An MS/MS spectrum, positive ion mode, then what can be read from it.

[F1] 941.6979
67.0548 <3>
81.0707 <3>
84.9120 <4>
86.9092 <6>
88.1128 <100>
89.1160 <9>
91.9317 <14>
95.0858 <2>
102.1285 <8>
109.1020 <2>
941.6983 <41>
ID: Tentative composition C59H98KO6+. This ion alone may not settle the call. Much of the strong signal is not assigned to this ion. Eluted at 15.8 min.

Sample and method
Sample origin: Homo sapiens
Instrument: Q-Exactive
Preparation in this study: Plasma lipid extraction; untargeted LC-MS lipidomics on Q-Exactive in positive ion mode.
Clinical group: normal control
Material: plasma
Method: positive mode LC-MS, Q-Exactive
Study: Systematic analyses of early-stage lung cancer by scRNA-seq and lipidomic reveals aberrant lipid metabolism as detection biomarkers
